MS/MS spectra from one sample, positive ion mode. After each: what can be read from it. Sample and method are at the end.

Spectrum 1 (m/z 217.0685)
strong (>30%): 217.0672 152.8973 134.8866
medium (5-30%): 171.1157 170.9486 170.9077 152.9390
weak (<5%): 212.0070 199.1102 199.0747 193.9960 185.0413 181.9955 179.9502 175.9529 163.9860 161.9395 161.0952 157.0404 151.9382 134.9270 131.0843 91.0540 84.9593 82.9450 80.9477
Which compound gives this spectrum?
Likely inorganic or metal-containing ion. This scan alone may not settle the call. Retention time: 0.8 min.

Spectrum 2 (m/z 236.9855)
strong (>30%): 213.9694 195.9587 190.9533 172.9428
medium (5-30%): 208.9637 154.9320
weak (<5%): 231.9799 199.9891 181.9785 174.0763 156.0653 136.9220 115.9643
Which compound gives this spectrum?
Likely inorganic or metal-containing ion. Retention time: 0.8 min.

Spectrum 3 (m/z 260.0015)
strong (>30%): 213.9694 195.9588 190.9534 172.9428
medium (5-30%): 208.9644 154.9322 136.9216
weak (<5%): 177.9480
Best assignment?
Likely inorganic or metal-containing ion. Retention time: 0.8 min.

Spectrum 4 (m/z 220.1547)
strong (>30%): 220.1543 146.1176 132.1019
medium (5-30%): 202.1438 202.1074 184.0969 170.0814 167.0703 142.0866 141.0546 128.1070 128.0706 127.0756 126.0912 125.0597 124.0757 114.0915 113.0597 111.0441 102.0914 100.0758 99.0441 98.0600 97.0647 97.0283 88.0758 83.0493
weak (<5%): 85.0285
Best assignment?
Likely formula C10H21NO4 ([M+H]+, ion C10H22NO4+). Retention time: 0.9 min.
Peak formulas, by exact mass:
m/z 220.1543 precursor
m/z 202.1438 C10H20NO3+ (loss of H2O)
m/z 146.1176 C7H16NO2+ (loss of C3H6O2)
m/z 142.0866 C7H12NO2+ (loss of C3H10O2)
m/z 132.1019 C6H14NO2+ (loss of C4H8O2)
m/z 128.1070 C7H14NO+ (loss of C3H8O3)
m/z 127.0756 C7H11O2+ (loss of C3H11NO2)
m/z 126.0912 C7H12NO+ (loss of C3H10O3)
m/z 125.0597 C7H9O2+ (loss of C3H13NO2)
m/z 124.0757 C7H10NO+ (loss of C3H12O3)
m/z 114.0915 C6H12NO+ (loss of C4H10O3)
m/z 113.0597 C6H9O2+ (loss of C4H13NO2)
m/z 111.0441 C6H7O2+ (loss of C4H15NO2)
m/z 102.0914 C5H12NO+ (loss of C5H10O3)
m/z 100.0758 C5H10NO+ (loss of C5H12O3)
m/z 99.0441 C5H7O2+ (loss of C5H15NO2)
m/z 98.0600 C5H8NO+ (loss of C5H14O3)
m/z 97.0647 C6H9O+ (loss of C4H13NO3)
m/z 97.0283 C5H5O2+ (loss of C5H17NO2)
m/z 88.0758 C4H10NO+ (loss of C6H12O3)
m/z 85.0285 C4H5O2+ (loss of C6H17NO2)
m/z 83.0493 C5H7O+ (loss of C5H15NO3)

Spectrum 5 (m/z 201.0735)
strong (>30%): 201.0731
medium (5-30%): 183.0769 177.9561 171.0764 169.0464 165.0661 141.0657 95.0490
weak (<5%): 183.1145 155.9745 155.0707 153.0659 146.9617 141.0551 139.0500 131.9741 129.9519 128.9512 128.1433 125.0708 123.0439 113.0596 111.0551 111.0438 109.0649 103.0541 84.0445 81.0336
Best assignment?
Best ion formula, uncertain: C7H14NaO5+. Another ion of the same compound would help confirm this. Retention time: 0.9 min.

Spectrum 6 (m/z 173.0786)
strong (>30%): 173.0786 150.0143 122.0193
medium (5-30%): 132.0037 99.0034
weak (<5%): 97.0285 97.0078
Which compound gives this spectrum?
Best ion formula, uncertain: C6H14NaO4+. Retention time: 1.0 min.

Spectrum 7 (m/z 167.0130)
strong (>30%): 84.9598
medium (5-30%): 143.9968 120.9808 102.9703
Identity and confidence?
Likely inorganic or metal-containing ion. Retention time: 1.0 min.

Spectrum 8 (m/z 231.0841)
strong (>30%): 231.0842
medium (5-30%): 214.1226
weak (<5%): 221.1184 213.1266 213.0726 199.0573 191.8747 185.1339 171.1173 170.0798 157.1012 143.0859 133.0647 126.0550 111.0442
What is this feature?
Ion formula C8H16NaO6+; adduct and structure open. This scan alone may not settle the call. Retention time: 1.1 min.

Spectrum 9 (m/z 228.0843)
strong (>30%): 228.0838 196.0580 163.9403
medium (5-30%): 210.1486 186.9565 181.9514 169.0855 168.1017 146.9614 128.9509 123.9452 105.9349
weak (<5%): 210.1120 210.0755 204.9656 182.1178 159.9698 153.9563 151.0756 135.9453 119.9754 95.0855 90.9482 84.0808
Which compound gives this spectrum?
Best ion formula, uncertain: C8H15NNaO5+. Retention time: 1.5 min.
Peak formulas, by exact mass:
m/z 228.0838 precursor
m/z 196.0580 C7H11NNaO4+ (loss of CH4O)

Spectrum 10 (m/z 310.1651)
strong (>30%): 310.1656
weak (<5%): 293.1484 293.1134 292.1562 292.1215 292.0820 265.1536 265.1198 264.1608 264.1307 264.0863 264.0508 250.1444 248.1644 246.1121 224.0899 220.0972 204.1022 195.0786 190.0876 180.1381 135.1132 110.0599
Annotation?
Ion formula C16H24NO5+; adduct and structure open. Another ion of the same compound would help confirm this. Retention time: 1.5 min.

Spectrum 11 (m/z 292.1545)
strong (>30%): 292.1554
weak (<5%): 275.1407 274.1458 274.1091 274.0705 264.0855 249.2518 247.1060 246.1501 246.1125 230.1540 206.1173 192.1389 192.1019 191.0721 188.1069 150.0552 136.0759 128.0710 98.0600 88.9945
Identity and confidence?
Best ion formula, uncertain: C16H22NO4+. Retention time: 1.6 min.

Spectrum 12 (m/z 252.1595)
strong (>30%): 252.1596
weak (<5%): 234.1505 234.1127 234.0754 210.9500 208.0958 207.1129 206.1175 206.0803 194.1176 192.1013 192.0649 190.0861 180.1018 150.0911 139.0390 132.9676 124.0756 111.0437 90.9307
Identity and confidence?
Best ion formula, uncertain: C14H22NO3+. Retention time: 1.6 min.

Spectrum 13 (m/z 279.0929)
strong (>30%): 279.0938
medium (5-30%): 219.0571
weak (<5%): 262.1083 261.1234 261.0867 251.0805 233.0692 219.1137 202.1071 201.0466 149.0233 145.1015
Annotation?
Best ion formula, uncertain: C18H16OP+. Retention time: 1.8 min.

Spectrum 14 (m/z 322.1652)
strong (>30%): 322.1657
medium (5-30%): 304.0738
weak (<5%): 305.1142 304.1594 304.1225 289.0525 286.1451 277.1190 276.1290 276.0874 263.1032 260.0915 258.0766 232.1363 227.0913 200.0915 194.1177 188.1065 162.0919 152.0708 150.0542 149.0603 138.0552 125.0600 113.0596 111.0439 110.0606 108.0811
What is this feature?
Ion formula C17H24NO5+; adduct and structure open. This scan alone may not settle the call. Retention time: 1.8 min.

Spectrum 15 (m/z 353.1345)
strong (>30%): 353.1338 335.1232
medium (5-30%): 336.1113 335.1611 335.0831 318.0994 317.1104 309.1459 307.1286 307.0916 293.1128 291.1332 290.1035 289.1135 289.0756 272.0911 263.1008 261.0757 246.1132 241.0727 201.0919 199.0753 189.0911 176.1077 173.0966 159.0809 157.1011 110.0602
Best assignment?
Best ion formula, uncertain: C16H21N2O7+. Retention time: 1.9 min.
Peak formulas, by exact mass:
m/z 353.1338 precursor
m/z 335.1232 C16H19N2O6+ (loss of H2O)
m/z 307.1286 C15H19N2O5+ (loss of CH2O2)
m/z 293.1128 C14H17N2O5+ (loss of C2H4O2)
m/z 291.1332 C15H19N2O4+ (loss of CH2O3)
m/z 272.0911 C15H14NO4+ (loss of CH7NO3)
m/z 261.0757 C14H13O5+ (loss of C2H8N2O2)
m/z 246.1132 C14H16NO3+ (loss of C2H5NO4)
m/z 241.0727 C14H11NO3+•
m/z 201.0919 C13H13O2+ (loss of C3H8N2O5)
m/z 199.0753 C13H11O2+ (loss of C3H10N2O5)
m/z 189.0911 C12H13O2+ (loss of C4H8N2O5)
m/z 176.1077 C11H14NO+ (loss of C5H7NO6)
m/z 173.0966 C12H13O+ (loss of C4H8N2O6)
m/z 159.0809 C11H11O+ (loss of C5H10N2O6)
m/z 157.1011 C12H13+ (loss of C4H8N2O7)
m/z 110.0602 C6H8NO+

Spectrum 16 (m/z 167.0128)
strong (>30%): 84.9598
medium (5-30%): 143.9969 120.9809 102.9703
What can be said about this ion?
Likely inorganic or metal-containing ion. Retention time: 1.9 min.

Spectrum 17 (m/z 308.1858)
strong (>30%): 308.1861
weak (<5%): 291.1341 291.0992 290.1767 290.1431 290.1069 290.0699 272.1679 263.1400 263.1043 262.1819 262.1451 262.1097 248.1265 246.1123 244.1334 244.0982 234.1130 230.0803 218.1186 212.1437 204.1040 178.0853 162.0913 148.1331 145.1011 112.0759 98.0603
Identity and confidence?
Likely formula C17H25NO4 ([M+H]+, ion C17H26NO4+). Retention time: 2.0 min.

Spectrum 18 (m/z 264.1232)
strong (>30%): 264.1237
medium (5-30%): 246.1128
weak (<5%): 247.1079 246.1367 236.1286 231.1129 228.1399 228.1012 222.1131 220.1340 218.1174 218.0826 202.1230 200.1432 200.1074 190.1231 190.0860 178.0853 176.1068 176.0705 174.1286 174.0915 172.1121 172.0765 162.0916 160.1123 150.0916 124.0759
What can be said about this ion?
Likely formula C14H17NO4 ([M+H]+, ion C14H18NO4+). Retention time: 2.0 min.
Peak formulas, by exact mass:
m/z 264.1237 precursor
m/z 246.1128 C14H16NO3+ (loss of H2O)
m/z 236.1286 C13H18NO3+ (loss of CO)
m/z 228.1012 C14H14NO2+ (loss of 2 H2O)
m/z 222.1131 C12H16NO3+ (loss of C2H2O)
m/z 220.1340 C13H18NO2+ (loss of CO2)
m/z 218.1174 C13H16NO2+ (loss of CH2O2)
m/z 202.1230 C13H16NO+ (loss of CH2O3)
m/z 200.1074 C13H14NO+ (loss of CH2O2 + H2O)
m/z 190.1231 C12H16NO+ (loss of C2H2O3)
m/z 190.0860 C11H12NO2+ (loss of C3H6O2)
m/z 176.1068 C11H14NO+ (loss of C3H4O3)
m/z 176.0705 C10H10NO2+ (loss of C4H8O2)
m/z 174.1286 C12H16N+ (loss of C2H2O4)
m/z 174.0915 C11H12NO+ (loss of C3H6O3)
m/z 172.1121 C12H14N+ (loss of C2H4O4)
m/z 172.0765 C11H10NO+ (loss of C3H8O3)
m/z 162.0916 C10H12NO+ (loss of C4H6O3)
m/z 160.1123 C11H14N+ (loss of C3H4O4)
m/z 150.0916 C9H12NO+ (loss of C5H6O3)
m/z 124.0759 C7H10NO+ (loss of C7H8O3)

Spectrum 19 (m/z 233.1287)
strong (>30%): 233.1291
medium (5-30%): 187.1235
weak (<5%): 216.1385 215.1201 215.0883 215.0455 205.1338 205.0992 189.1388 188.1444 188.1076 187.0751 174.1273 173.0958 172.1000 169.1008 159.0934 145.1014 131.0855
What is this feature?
Likely formula C13H16N2O2 ([M+H]+, ion C13H17N2O2+). Retention time: 2.0 min.
Peak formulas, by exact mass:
m/z 233.1291 precursor
m/z 205.1338 C12H17N2O+ (loss of CO)
m/z 189.1388 C12H17N2+ (loss of CO2)
m/z 188.1076 C12H14NO+ (loss of CH3NO)
m/z 187.1235 C12H15N2+ (loss of CH2O2)
m/z 187.0751 C12H11O2+ (loss of CH6N2)
m/z 174.1273 C12H16N+ (loss of CHNO2)
m/z 173.0958 C12H13O+ (loss of CH4N2O)
m/z 145.1014 C11H13+ (loss of C2H4N2O2)
m/z 131.0855 C10H11+ (loss of C3H6N2O2)

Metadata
Source given for the study: environmental samples
Acquired on: Q Exactive
Preparation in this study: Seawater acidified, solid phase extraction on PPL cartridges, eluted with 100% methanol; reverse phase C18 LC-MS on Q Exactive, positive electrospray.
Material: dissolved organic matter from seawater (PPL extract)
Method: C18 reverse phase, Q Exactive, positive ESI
Extract: solid phase extraction (PPL), methanol
Study: Lab ETNP 2017 and 2018
Tags: DOM, marine metabolomes
